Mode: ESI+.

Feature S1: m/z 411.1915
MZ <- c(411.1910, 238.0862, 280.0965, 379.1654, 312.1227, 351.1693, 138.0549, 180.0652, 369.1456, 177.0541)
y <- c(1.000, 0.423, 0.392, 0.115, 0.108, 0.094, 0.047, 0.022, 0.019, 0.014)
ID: Losses from the precursor: CH4O to 379.1654, C2H4O2 to 351.1693. C23H27N2O5+; most likely C23H26N2O5 as [M+H]+. No structure assigned. Retention 4.4 min.

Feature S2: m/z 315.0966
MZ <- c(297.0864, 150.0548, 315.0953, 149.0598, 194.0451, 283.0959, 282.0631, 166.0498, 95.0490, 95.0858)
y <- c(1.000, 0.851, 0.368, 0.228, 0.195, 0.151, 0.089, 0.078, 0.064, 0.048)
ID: Losses from the precursor: H2O to 297.0864. Ranked ion formulas (unconfirmed): C16H15N2O5+ (87% of fragment height). Top candidate: [M+H]+ of C16H14N2O5. Assuming C16H15N2O5+: main product ions: 297.0864 C16H13N2O4+, 194.0451 C9H8NO4+, 166.0498 C8H8NO3+, 150.0548 C8H8NO2+, 149.0598 C9H9O2+, 95.0490 C6H7O+. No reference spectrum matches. Retention 4.4 min.

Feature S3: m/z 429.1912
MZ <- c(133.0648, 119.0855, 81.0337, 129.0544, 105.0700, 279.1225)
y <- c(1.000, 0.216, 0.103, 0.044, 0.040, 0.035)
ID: Assigned ions: 133.0648 C9H9O+, 119.0855 C9H11+. Ion formula probably C24H29O7+. Retention 4.4 min.

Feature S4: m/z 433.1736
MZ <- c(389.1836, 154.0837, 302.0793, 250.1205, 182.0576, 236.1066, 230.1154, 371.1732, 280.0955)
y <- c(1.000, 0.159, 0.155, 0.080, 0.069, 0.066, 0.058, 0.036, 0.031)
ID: Losses from the precursor: CO2 to 389.1836. Fragment formulas: 389.1836 C22H26N2NaO3+, 302.0793 C17H13NNaO3+, 250.1205 C15H17NNaO+, 154.0837 C6H13NNaO2+. C23H26N2NaO5+; most likely C23H26N2O5 as [M+Na]+. No structure assigned. Retention 4.4 min.

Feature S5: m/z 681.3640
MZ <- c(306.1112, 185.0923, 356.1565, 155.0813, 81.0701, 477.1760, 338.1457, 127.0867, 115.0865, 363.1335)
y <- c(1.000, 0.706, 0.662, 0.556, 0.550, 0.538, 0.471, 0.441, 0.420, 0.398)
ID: Low-mass fragments fit 115.0865 C5H11N2O+, 81.0701 C6H9+. No confident formula. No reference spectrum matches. Retention 4.4 min.

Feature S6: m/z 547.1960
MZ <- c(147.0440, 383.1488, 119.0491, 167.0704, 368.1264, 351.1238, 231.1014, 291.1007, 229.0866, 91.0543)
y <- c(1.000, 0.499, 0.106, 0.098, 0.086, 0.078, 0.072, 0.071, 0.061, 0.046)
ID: Fragment formulas: 383.1488 C22H23O6+, 167.0704 C9H11O3+, 147.0440 C9H7O2+, 119.0491 C8H7O+. C31H31O9+; most likely C31H30O9 as [M+H]+. No structure assigned. Retention 4.4 min.

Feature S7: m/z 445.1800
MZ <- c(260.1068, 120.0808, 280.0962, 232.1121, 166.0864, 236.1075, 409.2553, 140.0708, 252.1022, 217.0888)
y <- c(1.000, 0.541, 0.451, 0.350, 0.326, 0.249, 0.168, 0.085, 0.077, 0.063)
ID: Low-mass fragments fit 120.0808 C8H10N+. Possible markers: 120.0808 (phenylalanine immonium). Ranked ion formulas (unconfirmed): C23H29N2O5S+ (92% of fragment height). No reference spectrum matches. Retention 4.4 min.

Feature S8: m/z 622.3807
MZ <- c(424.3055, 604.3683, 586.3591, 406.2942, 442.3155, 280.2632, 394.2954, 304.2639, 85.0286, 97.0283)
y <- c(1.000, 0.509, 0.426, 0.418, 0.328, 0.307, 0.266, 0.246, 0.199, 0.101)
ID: Losses from the precursor: H2O to 604.3683, 2 H2O to 586.3591, C6H12O6 to 442.3155. Peaks explained: 604.3683 C30H54NO11+, 586.3591 C30H52NO10+, 442.3155 C24H44NO6+, 424.3055 C24H42NO5+, 394.2954 C23H40NO4+, 280.2632 C18H34NO+. C30H56NO12+; most likely C30H55NO12 as [M+H]+. No structure assigned. Retention 4.5 min.

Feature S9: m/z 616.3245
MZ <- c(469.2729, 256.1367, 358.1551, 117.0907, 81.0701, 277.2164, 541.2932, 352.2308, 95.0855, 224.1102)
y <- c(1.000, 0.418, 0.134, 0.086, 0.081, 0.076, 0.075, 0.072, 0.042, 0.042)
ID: Ion formula probably C29H50N3O9S+. This scan alone may not settle the call. Retention 4.5 min.

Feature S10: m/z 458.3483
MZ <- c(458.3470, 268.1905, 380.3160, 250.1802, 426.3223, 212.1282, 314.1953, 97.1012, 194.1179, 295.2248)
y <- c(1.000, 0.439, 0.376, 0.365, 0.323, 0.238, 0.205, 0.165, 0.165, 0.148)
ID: Losses from the precursor: CH4O to 426.3223. Low-mass fragments fit 97.1012 C7H13+. Ranked ion formulas (unconfirmed): C25H48NO6+ (92% of fragment height). Top candidate: [M+H]+ of C25H47NO6. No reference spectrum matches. Retention 4.5 min.

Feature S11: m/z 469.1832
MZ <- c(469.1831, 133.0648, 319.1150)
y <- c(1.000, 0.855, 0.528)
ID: Fragments: 319.1150 C15H20NaO6+, 133.0648 C9H9O+. Ion formula probably C24H30NaO8+. Retention 4.6 min.

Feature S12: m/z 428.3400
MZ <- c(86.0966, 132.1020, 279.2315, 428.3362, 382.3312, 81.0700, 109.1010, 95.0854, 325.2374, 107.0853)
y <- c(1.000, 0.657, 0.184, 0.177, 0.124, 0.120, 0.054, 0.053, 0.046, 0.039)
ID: Peaks explained: 382.3312 C23H44NO3+, 279.2315 C18H31O2+, 132.1020 C6H14NO2+, 109.1010 C8H13+, 86.0966 C5H12N+, 81.0700 C6H9+. C24H46NO5+; most likely C24H45NO5 as [M+H]+. No structure assigned. Likely class: Carboxylic acids and derivatives. Retention 4.6 min.
Structure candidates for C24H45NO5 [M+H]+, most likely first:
- CC(C)CC(NC(=O)CCCCCCCC1OC1CCCCCCCCO)C(=O)O (in silico): 0.07
- CC(C)CC(NC(=O)CCCCCCCCCCCCCCCCC(=O)O)C(=O)O (in silico): 0.04
- not listed: 0.89

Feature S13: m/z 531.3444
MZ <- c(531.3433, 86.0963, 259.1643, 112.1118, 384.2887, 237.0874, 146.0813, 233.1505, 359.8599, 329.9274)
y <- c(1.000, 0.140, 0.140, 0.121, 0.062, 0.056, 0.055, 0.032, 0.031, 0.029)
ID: Low-mass fragments fit 146.0813 C6H12NO3+, 112.1118 C7H14N+, 86.0963 C5H12N+. Possible markers: 86.0963 (leucine or isoleucine immonium). Ranked ion formulas (unconfirmed): C27H51N2O6S+ (66% of fragment height). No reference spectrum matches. Retention 4.6 min.

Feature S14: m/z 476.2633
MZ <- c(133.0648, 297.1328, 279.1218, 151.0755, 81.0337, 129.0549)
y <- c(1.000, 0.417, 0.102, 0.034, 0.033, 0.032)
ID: Ranked ion formulas (unconfirmed): C26H38NO7+ (100% of fragment height). Assuming C26H38NO7+: assigned ions: 297.1328 C15H21O6+, 279.1218 C15H19O5+, 133.0648 C9H9O+. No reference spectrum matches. Retention 4.6 min.

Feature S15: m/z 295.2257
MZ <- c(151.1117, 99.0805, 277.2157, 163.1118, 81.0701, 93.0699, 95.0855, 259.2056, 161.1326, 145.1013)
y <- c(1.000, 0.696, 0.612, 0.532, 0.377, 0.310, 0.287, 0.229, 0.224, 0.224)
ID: Losses from the precursor: H2O to 277.2157, 2 H2O to 259.2056. Assigned ions: 151.1117 C10H15O+, 99.0805 C6H11O+. Tentatively the lipid FA 18:3;O (C18H30O3, [M+H]+). Retention 4.7 min.

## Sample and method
Organism or sample type: Zea mays, Bacillus subtilis
Mass spectrometer: Q-Exactive
Preparation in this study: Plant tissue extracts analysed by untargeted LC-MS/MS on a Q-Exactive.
Material: seed
Time: time point T1
Study: Corn Time Laps II
